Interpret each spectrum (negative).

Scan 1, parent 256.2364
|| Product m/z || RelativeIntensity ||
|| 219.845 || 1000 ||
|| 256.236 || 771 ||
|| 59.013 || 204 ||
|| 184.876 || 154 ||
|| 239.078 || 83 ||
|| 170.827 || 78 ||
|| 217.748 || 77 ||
Composition C16H31O2-; not identified further. What was isolated is the M+1 isotope of that ion. The spectrum may be mixed. Retention time: 0.9 min. CE 35.

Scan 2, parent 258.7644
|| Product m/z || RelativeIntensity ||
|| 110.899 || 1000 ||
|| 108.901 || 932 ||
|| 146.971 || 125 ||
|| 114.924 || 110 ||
Likely inorganic or metal-containing ion. Retention time: 0.8 min. CE 35.

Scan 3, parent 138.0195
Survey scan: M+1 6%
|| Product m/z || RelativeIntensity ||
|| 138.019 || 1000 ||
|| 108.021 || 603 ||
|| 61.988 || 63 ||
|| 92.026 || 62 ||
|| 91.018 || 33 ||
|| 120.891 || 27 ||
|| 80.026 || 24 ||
Composition C6H4NO3-; not identified further. Retention time: 0.8 min. CE 35.

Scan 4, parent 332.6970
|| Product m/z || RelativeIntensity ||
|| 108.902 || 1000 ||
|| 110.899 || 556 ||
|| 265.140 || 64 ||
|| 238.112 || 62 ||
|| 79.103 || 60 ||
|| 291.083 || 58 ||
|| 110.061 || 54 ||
Likely inorganic or metal-containing ion. This scan alone may not settle the call. Retention time: 0.8 min. CE 35.

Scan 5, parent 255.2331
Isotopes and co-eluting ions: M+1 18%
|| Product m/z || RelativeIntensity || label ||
|| 255.233 || 1000 || C16H31O2- precursor ||
|| 59.013 || 405 || C2H3O2- (C14H28 lost) ||
|| 219.845 || 117 ||  ||
|| 156.989 || 20 ||  ||
|| 165.794 || 20 ||  ||
|| 55.946 || 18 ||  ||
Tentatively Palmitic acid, CCCCCCCCCCCCCCCC(=O)O or a related isomer (C16H32O2, [M-H]-). Retention time: 0.8 min. CE 35.
Ranked candidates for C16H32O2 [M-H]-: Palmitic acid, CCCCCCCCCCCCCCCC(=O)O, p=0.27 | not listed, p=0.73

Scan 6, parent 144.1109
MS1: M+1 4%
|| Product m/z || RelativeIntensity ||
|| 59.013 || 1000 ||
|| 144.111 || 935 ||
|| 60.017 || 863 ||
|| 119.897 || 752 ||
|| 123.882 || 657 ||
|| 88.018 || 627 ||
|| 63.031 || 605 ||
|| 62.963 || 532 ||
Best ion formula, uncertain: C8H15O2-. What was isolated is the M+1 isotope of that ion. Retention time: 0.9 min. CE 35.

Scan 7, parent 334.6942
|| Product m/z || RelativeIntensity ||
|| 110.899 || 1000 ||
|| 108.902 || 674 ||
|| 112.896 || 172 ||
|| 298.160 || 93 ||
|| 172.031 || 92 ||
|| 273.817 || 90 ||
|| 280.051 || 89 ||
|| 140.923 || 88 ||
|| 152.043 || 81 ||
Likely inorganic or metal-containing ion. Retention time: 0.8 min. CE 35.

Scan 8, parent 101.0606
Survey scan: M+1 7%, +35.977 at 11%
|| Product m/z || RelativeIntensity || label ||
|| 59.013 || 1000 || C2H3O2- (C3H6 lost) ||
|| 101.060 || 247 || C5H9O2- precursor ||
|| 60.017 || 180 ||  ||
|| 51.055 || 173 ||  ||
|| 64.022 || 151 ||  ||
Best ion formula, uncertain: C5H9O2-. Retention time: 0.8 min. CE 35.
Ranked candidates for C5H10O2 [M-H]-: Isopropyl acetate, CC(=O)OC(C)C, p=0.19 | Propyl acetate, CCCOC(C)=O, p=0.06 | Methyl butyrate, CCCC(=O)OC, p=0.03 | not listed, p=0.72

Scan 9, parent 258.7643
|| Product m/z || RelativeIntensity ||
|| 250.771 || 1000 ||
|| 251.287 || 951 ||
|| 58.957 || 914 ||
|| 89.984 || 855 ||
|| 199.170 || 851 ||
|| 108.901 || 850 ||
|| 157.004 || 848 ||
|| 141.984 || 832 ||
Likely inorganic or metal-containing ion. Retention time: 0.9 min. CE 35.

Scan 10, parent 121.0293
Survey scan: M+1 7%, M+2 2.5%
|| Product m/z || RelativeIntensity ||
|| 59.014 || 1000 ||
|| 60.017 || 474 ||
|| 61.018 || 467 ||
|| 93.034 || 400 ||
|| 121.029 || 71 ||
C7H5O2-; most likely C7H6O2 as [M-H]-. No structure assigned. Retention time: 0.8 min. CE 35.

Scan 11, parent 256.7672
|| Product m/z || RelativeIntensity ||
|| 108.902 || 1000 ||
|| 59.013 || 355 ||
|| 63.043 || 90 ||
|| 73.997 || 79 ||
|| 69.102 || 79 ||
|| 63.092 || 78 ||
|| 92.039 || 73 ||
Likely inorganic or metal-containing ion. This scan alone may not settle the call. The spectrum may be mixed. Retention time: 0.8 min. CE 35.

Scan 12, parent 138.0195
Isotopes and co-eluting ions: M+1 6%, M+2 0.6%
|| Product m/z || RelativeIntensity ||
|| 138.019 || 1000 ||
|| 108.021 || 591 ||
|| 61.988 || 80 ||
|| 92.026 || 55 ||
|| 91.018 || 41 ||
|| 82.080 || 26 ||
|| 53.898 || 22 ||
Composition C6H4NO3-; not identified further. Retention time: 0.8 min. CE 35.

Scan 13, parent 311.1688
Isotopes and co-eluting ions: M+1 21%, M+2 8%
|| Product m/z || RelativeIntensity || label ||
|| 311.168 || 1000 || C17H27O3S- precursor ||
|| 183.012 || 407 || C8H7O3S- (C9H20 lost) ||
|| 184.020 || 99 || C8H8O3S-• ||
|| 275.009 || 70 ||  ||
|| 56.081 || 61 ||  ||
|| 212.043 || 57 ||  ||
|| 166.023 || 55 ||  ||
|| 101.004 || 55 ||  ||
|| 117.977 || 54 ||  ||
|| 73.980 || 50 ||  ||
Best ion formula, uncertain: C17H27O3S-. Retention time: 0.8 min. CE 35.
Ranked candidates for C17H28O3S [M-H]-: 4-undecan-3-ylbenzenesulfonic acid, CCCCCCCCC(CC)c1ccc(S(=O)(=O)O)cc1, p=0.22 | 4-undecylbenzenesulfonic acid, CCCCCCCCCCCc1ccc(S(=O)(=O)O)cc1, p=0.09 | C11-LAS, CCCCCCC(CCCC)c1ccc(S(=O)(=O)O)cc1, p=0.05 | 4-undecan-2-ylbenzenesulfonic acid, CCCCCCCCCC(C)c1ccc(S(=O)(=O)O)cc1, p=0.04 | not listed, p=0.60

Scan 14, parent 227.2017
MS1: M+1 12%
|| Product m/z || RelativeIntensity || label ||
|| 227.201 || 1000 || C14H27O2- precursor ||
|| 59.013 || 628 || C2H3O2- (C12H24 lost) ||
|| 111.046 || 114 ||  ||
|| 88.064 || 106 ||  ||
|| 122.130 || 99 ||  ||
|| 99.066 || 95 ||  ||
C14H27O2-; most likely C14H28O2 as [M-H]-. No structure assigned. Retention time: 0.8 min. CE 35.
Ranked candidates for C14H28O2 [M-H]-: Dodecyl acetate, CCCCCCCCCCCCOC(C)=O, p=0.25 | dodecan-6-yl acetate, CCCCCCC(CCCCC)OC(C)=O, p=0.03 | not listed, p=0.72

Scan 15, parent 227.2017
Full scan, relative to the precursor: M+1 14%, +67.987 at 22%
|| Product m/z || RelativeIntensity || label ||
|| 227.201 || 1000 || C14H27O2- precursor ||
|| 59.013 || 337 || C2H3O2- (C12H24 lost) ||
|| 59.015 || 86 ||  ||
|| 73.016 || 74 ||  ||
C14H27O2-; most likely C14H28O2 as [M-H]-. No structure assigned. Retention time: 0.9 min. CE 35.
Ranked candidates for C14H28O2 [M-H]-: Dodecyl acetate, CCCCCCCCCCCCOC(C)=O, p=0.25 | dodecan-6-yl acetate, CCCCCCC(CCCCC)OC(C)=O, p=0.04 | 10-methylundecyl acetate, CC(=O)OCCCCCCCCCC(C)C, p=0.03 | not listed, p=0.68

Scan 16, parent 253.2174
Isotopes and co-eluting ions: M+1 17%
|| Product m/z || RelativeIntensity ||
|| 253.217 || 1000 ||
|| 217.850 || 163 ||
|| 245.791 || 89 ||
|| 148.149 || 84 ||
Best ion formula, uncertain: C16H29O2-. Retention time: 0.9 min. CE 35.

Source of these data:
Sample origin: Vibrio cholerae
Acquired on: Thermo Fusion Orbitrap
Method: hilic neg
Strain: N16961 background
Material: bacterial cells
Sample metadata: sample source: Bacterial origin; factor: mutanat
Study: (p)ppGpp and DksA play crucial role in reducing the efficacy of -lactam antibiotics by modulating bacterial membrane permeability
